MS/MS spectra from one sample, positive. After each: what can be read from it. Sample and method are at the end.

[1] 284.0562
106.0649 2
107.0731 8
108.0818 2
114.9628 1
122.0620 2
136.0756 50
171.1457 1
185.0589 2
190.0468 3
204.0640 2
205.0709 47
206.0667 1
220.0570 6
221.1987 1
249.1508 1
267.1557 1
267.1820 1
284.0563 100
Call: [M+H]+ of C10H12F3NO3S; best candidate, uncertain: Cc1c(OCC(F)(F)F)ccnc1CS(C)(=O)=O. Class: Pyridines and derivatives. tR 28 s.
Peak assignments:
- 107.0731 = C7H9N+•
- 122.0620 = C4H9FNO2+ (loss of C6H4F2OS)
- 136.0756 = C8H10NO+ (loss of C2H3F3O2S)
- 190.0468 = C8H7F3NO+ (loss of C2H6O2S)
- 205.0709 = C9H10F3NO+•
- 284.0563 = precursor
Possible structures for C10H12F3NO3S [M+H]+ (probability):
- Cc1c(OCC(F)(F)F)ccnc1CS(C)(=O)=O: 0.55
- Cc1c(OCC(F)(F)F)ccnc1CS(=O)CO: 0.08
- not listed: 0.37

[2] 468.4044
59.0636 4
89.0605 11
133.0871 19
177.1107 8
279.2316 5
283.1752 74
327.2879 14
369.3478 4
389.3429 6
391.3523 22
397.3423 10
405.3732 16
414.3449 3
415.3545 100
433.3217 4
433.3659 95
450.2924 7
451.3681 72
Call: Small ions: 133.0871 C6H13O3+, 89.0605 C4H9O2+. Possible markers: 133.0871 (polyethylene glycol unit). tR 133 s.

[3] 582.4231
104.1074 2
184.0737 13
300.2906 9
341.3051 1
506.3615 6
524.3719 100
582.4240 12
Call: Unassigned. tR 153 s.

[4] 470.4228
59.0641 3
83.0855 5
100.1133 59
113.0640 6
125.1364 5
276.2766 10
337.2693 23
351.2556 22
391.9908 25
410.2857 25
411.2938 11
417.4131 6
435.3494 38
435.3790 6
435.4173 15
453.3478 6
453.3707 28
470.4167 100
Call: Small ions: 100.1133 C6H14N+, 83.0855 C6H11+. tR 260 s.

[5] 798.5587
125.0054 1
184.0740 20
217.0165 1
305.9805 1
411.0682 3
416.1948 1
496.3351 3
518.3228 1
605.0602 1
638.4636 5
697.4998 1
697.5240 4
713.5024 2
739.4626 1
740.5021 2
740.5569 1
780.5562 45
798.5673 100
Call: A weak lead: PC 36:4;O, C44H80NO9P, [M+H]+. tR 316 s.
Peak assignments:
- 184.0740 = C5H15NO4P+
- 780.5562 = C44H79NO8P+ (loss of H2O)
- 798.5673 = precursor

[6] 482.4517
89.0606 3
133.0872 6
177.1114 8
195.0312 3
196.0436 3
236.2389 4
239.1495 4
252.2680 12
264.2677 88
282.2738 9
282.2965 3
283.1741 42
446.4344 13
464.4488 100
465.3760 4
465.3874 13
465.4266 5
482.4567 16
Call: A weak lead: Cer 30:1;O2, C30H59NO3, [M+H]+. tR 335 s.
Peak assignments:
- 236.2389 = C16H30N+
- 252.2680 = C17H34N+
- 264.2677 = C18H34N+
- 446.4344 = C30H56NO+ (loss of 2 H2O)
- 464.4488 = C30H58NO2+ (loss of H2O)
- 482.4567 = precursor

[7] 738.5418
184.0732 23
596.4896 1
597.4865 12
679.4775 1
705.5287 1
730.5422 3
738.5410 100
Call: Tentative composition C42H77NO7P+. tR 344 s.
Peak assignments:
- 184.0732 = C5H15NO4P+
- 738.5410 = precursor

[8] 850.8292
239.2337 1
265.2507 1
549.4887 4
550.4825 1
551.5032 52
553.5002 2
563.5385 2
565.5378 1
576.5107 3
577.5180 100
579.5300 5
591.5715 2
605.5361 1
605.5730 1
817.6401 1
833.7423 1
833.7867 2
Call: Tentative composition C54H108NO5+. tR 667 s.

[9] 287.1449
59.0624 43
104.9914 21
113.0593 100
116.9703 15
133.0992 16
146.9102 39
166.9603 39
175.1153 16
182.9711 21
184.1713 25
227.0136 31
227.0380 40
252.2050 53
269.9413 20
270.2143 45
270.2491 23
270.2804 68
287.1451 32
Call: Not annotated. tR 709 s.

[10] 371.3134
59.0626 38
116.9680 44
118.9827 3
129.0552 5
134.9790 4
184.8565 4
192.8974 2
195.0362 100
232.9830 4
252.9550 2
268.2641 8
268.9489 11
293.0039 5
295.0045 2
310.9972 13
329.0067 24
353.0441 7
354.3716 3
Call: Tentative composition C22H43O4+. This spectrum alone may not be enough to confirm it. Much of the strong signal is not assigned to this ion. tR 834 s.

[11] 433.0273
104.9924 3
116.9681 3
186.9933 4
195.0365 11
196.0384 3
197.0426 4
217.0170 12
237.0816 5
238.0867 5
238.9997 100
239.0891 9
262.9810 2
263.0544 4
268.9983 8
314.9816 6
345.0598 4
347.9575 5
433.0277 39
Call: Candidate ion formulas, none certain: C11H16N4NaO9P2+ (score 0.12, explains 96%). tR 875 s.

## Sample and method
Sample origin: Homo sapiens
Material: fasted plasma
Clinical group: bipolar disorder (type I)
Method: positive mode QTOF
Study: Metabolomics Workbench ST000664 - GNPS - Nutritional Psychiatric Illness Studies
Tags: Metabolomics Workbench, ST000664, MS analysis
